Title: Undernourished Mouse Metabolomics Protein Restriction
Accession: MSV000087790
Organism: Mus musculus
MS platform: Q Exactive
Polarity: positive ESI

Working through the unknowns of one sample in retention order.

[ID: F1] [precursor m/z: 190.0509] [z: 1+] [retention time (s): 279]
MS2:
116.0499 / 105 "C8H6N+ loss of C2H2O3";
144.0448 / 167 "C9H6NO+ loss of CH2O2";
162.0555 / 1000 "C9H8NO2+ loss of CO";
190.0504 / 555 "precursor"
Annotation: [M+H]+ of C10H7NO3, probably Kynurenic acid, O=C(O)c1cc(=O)c2ccccc2[nH]1. Class: Quinolines and derivatives.
Structure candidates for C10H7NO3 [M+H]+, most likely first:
79% Kynurenic acid, O=C(O)c1cc(=O)c2ccccc2[nH]1
5% 8-hydroxy-2-quinolinecarboxylic acid, O=C(O)c1ccc2cccc(O)c2n1
16% not listed

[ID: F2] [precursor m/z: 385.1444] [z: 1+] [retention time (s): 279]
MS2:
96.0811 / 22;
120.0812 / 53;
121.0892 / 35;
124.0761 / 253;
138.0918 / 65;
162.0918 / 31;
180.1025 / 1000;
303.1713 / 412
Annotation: Candidate ion formulas, none certain: C17H25N2O6S+ (100% of fragment height); C20H22ClN4O2+ (100% of fragment height). Small ions: 120.0812 C8H10N+.

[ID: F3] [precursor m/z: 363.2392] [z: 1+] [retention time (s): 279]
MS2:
55.0546 / 296 "C4H7+";
67.0545 / 354 "C5H7+";
69.0701 / 231 "C5H9+";
79.0545 / 250 "C6H7+";
81.0701 / 1000 "C6H9+";
91.0545 / 170 "C7H7+";
93.0702 / 382 "C7H9+";
95.0858 / 364 "C7H11+";
99.0807 / 619 "C6H11O+";
107.0859 / 210 "C8H11+";
121.1013 / 176 "C9H13+";
273.1857 / 180 "C18H25O2+ loss of H10O5";
291.1964 / 524 "C18H27O3+ loss of H8O4";
309.2066 / 281 "C18H29O4+ loss of 3 H2O"
Annotation: Ion C18H35O7+, likely [M+H]+ of C18H34O7; structure open. A better scan would help confirm this.

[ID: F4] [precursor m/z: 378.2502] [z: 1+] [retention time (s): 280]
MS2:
67.0546 / 520 "C5H7+";
79.0545 / 673 "C6H7+";
81.0701 / 675 "C6H9+";
91.0542 / 366 "C7H7+";
93.0701 / 437 "C7H9+";
95.0859 / 641 "C7H11+";
97.0651 / 543 "C6H9O+";
123.0806 / 416 "C8H11O+";
147.0445 / 1000 "C9H7O2+";
163.0395 / 628 "C9H7O3+";
181.0501 / 442 "C9H9O4+";
289.1806 / 522 "C18H25O3+ loss of H11NO4";
307.1912 / 494 "C18H27O4+ loss of H9NO3";
325.2007 / 357 "C18H29O5+ loss of 2 H2O + NH3"
Annotation: Ion C18H36NO7+, likely [M+NH4]+ of C18H32O7; structure open. A better scan would help confirm this.

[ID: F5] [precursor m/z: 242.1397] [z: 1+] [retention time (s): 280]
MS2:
55.0546 / 46 "C4H7+";
57.0700 / 29;
69.0337 / 187 "C4H5O+";
83.0494 / 862 "C5H7O+";
85.8728 / 39;
112.0764 / 50 "C6H10NO+";
119.0861 / 50 "C9H11+";
137.0965 / 42 "C9H13O+";
139.1122 / 771 "C9H15O+";
140.0707 / 54 "C7H10NO2+";
158.0806 / 31;
167.1073 / 1000 "C10H15O2+ loss of C2H5NO2";
242.1404 / 62 "precursor"
Annotation: Best ion formula, uncertain: C12H20NO4+. A better scan would help confirm this.

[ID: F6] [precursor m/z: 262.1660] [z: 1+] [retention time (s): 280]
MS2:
79.0545 / 111 "C6H7+";
81.0700 / 128 "C6H9+";
93.0703 / 128 "C7H9+";
99.0808 / 199 "C6H11O+";
113.0601 / 111 "C6H9O2+";
121.1016 / 349 "C9H13+";
127.0758 / 214 "C7H11O2+";
135.1173 / 107 "C10H15+";
139.1122 / 123 "C9H15O+";
163.1122 / 182 "C11H15O+ loss of CH9NO4";
181.1230 / 102 "C11H17O2+ loss of CH7NO3";
209.1182 / 153 "C12H17O3+ loss of 2 H2O + NH3";
227.1282 / 252 "C12H19O4+ loss of H2O + NH3";
245.1389 / 1000 "C12H21O5+ loss of NH3"
Annotation: Ion C12H24NO5+, likely [M+NH4]+ of C12H20O5; structure open. A better scan would help confirm this.

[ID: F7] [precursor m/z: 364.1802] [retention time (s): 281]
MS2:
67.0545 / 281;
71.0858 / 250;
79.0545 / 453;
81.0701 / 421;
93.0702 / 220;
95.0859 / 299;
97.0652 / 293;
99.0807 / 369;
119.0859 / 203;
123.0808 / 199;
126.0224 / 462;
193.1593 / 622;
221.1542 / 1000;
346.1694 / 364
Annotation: Candidate ion formulas, none certain: C16H30NO6S+ (100% of fragment height). If right, neutral C16H29NO6S, [M+H]+. If C16H30NO6S+: fragment formulas: 346.1694 C16H28NO5S+, 221.1542 C14H21O2+, 193.1593 C13H21O+, 126.0224 C2H8NO3S+, 123.0808 C8H11O+, 119.0859 C9H11+, 99.0807 C6H11O+, 97.0652 C6H9O+, 95.0859 C7H11+, 93.0702 C7H9+, 81.0701 C6H9+, 79.0545 C6H7+, 71.0858 C5H11+, 67.0545 C5H7+. Losses from the precursor: H2O to 346.1694.

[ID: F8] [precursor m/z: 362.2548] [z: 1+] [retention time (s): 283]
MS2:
55.0546 / 328 "C4H7+";
67.0545 / 500 "C5H7+";
69.0701 / 385 "C5H9+";
79.0544 / 477 "C6H7+";
81.0701 / 942 "C6H9+";
91.0545 / 330 "C7H7+";
93.0701 / 558 "C7H9+";
95.0857 / 388 "C7H11+";
107.0858 / 479 "C8H11+";
121.1016 / 376 "C9H13+";
137.0964 / 641 "C9H13O+";
173.1176 / 497 "C9H17O3+";
291.1961 / 939 "C18H27O3+ loss of H9NO3";
309.2063 / 1000 "C18H29O4+ loss of 2 H2O + NH3"
Annotation: Ion C18H36NO6+, likely [M+NH4]+ of C18H32O6; structure open. A better scan would help confirm this.
Structure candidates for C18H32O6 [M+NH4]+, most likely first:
11% delta14-10-PhytoF, CCC(O)C=CC1OC(C(O)CCCCCCCC(=O)O)CC1O
6% delta14-9-PhytoF, CCC(O)C=CC(O)C1CC(O)C(CCCCCCCC(=O)O)O1
5% FA 18:2+4O, CCC(O)C1CC(O)C(C=CC(O)CCCCCCCC(=O)O)O1
4% delta10-13-PhytoF, CCC1OC(C(O)C=CC(O)CCCCCCCC(=O)O)CC1O
74% not listed

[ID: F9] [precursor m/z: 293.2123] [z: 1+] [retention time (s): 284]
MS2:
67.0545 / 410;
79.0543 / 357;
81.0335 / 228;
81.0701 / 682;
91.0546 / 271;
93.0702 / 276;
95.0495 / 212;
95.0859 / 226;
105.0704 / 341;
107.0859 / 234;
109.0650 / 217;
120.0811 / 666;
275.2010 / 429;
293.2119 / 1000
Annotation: Losses from the precursor: H2O to 275.2010. Small ions: 107.0859 C8H11+, 105.0704 C8H9+, 95.0859 C7H11+, 93.0702 C7H9+, 91.0546 C7H7+, 81.0701 C6H9+, 79.0543 C6H7+, 67.0545 C5H7+. Commonly read as 91.0546 (benzyl or tropylium), though other structures fit.

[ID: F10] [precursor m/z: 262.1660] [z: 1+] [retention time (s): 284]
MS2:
57.0339 / 274 "C3H5O+";
79.0544 / 128 "C6H7+";
81.0701 / 128 "C6H9+";
93.0700 / 124 "C7H9+";
99.0807 / 604 "C6H11O+";
107.0857 / 100 "C8H11+";
113.0599 / 315 "C6H9O2+";
121.1015 / 294 "C9H13+";
127.0758 / 656 "C7H11O2+";
139.1120 / 157 "C9H15O+";
163.1127 / 136 "C11H15O+ loss of CH9NO4";
185.1177 / 106 "C10H17O3+ loss of C2H7NO2";
227.1286 / 251 "C12H19O4+ loss of H2O + NH3";
245.1388 / 1000 "C12H21O5+ loss of NH3"
Annotation: Ion C12H24NO5+, likely [M+NH4]+ of C12H20O5; structure open. A better scan would help confirm this.

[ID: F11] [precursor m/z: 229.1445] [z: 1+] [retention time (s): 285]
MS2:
67.0546 / 662 "C5H7+";
81.0702 / 650 "C6H9+";
105.0703 / 278 "C8H9+";
107.0858 / 327 "C8H11+";
109.0651 / 779 "C7H9O+";
109.1016 / 624 "C8H13+";
119.0859 / 253 "C9H11+";
123.1172 / 383 "C9H15+";
147.1174 / 530 "C11H15+ loss of CH6O4";
165.1282 / 300 "C11H17O+ loss of CH2O2 + H2O";
169.0863 / 254 "C9H13O3+ loss of C3H8O";
175.1128 / 271 "C12H15O+ loss of 3 H2O";
193.1228 / 302 "C12H17O2+ loss of 2 H2O";
229.1439 / 1000 "precursor"
Annotation: The ion is C12H21O4+. A better scan would help confirm this.

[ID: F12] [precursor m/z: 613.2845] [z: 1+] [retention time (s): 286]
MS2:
105.0703 / 111 "C8H9+";
107.0859 / 110 "C8H11+";
126.0223 / 696 "C2H8NO3S+";
157.1013 / 137 "C12H13+";
159.1174 / 107 "C12H15+";
208.0645 / 137 "C7H14NO4S+";
209.1331 / 185;
227.1434 / 196 "C16H19O+";
319.2431 / 191;
337.2531 / 324;
462.2687 / 1000;
480.2791 / 513;
498.2899 / 371 "C23H48NO6S2+";
516.2983 / 142 "C26H46NO7S+ loss of H3NO3S"
Annotation: Tentatively 3-Sulfocholyltaurine, CC(CCC(=O)NCCS(=O)(=O)O)C1CCC2C3C(O)CC4CC(OS(=O)(=O)O)CCC4(C)C3CC(O)C12C or a related isomer (C26H45NO10S2, [M+NH4]+). Class: Steroids and steroid derivatives.
Structure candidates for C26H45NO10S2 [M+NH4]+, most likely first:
26% 3-Sulfocholyltaurine, CC(CCC(=O)NCCS(=O)(=O)O)C1CCC2C3C(O)CC4CC(OS(=O)(=O)O)CCC4(C)C3CC(O)C12C
16% CC(CCC(=O)NCCS(=O)(=O)O)C1CCC2C3C(OS(=O)(=O)O)CC4CC(O)CCC4(C)C3CC(O)C12C
58% not listed

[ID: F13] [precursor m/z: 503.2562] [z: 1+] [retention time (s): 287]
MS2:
94.0654 / 30;
107.0495 / 259 "C7H7O+";
120.0813 / 25;
138.0918 / 243 "C8H12NO+";
154.0867 / 67 "C8H12NO2+";
200.1076 / 33;
212.1074 / 53 "C14H14NO+";
254.1180 / 78 "C16H16NO2+";
257.1051 / 25;
260.1288 / 58 "C15H18NO3+";
272.1286 / 1000 "C16H18NO3+";
366.1706 / 259 "C22H24NO4+";
397.2131 / 33;
503.2554 / 123 "precursor"
Annotation: Best ion formula, uncertain: C30H35N2O5+.

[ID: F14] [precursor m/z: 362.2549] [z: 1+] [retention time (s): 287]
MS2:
67.0545 / 523 "C5H7+";
69.0701 / 453 "C5H9+";
79.0545 / 426 "C6H7+";
81.0701 / 821 "C6H9+";
93.0703 / 441 "C7H9+";
95.0858 / 356 "C7H11+";
97.0651 / 413 "C6H9O+";
105.0703 / 324 "C8H9+";
107.0859 / 352 "C8H11+";
121.1015 / 329 "C9H13+";
137.0966 / 499 "C9H13O+";
173.1180 / 343 "C9H17O3+";
291.1961 / 930 "C18H27O3+ loss of H9NO3";
309.2069 / 1000 "C18H29O4+ loss of 2 H2O + NH3"
Annotation: Tentatively delta14-9-PhytoF, CCC(O)C=CC(O)C1CC(O)C(CCCCCCCC(=O)O)O1 or a related isomer (C18H32O6, [M+NH4]+).
Structure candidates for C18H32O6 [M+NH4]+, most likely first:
12% delta14-10-PhytoF, CCC(O)C=CC1OC(C(O)CCCCCCCC(=O)O)CC1O
6% delta14-9-PhytoF, CCC(O)C=CC(O)C1CC(O)C(CCCCCCCC(=O)O)O1
6% FA 18:2+4O, CCC(O)C1CC(O)C(C=CC(O)CCCCCCCC(=O)O)O1
5% delta10-13-PhytoF, CCC1OC(C(O)C=CC(O)CCCCCCCC(=O)O)CC1O
71% not listed

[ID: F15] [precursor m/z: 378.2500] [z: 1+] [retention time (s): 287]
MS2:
67.0545 / 436 "C5H7+";
81.0701 / 414 "C6H9+";
93.0702 / 360 "C7H9+";
95.0859 / 398 "C7H11+";
97.0651 / 529 "C6H9O+";
135.1174 / 347 "C10H15+";
163.1127 / 521 "C11H15O+";
191.1072 / 609 "C12H15O2+";
209.1176 / 696;
227.1283 / 1000;
289.1803 / 553 "C18H25O3+ loss of H11NO4";
307.1907 / 578 "C18H27O4+ loss of H9NO3";
325.2017 / 402 "C18H29O5+ loss of 2 H2O + NH3";
343.1757 / 356
Annotation: Ion C18H36NO7+, likely [M+NH4]+ of C18H32O7; structure open. A better scan would help confirm this.
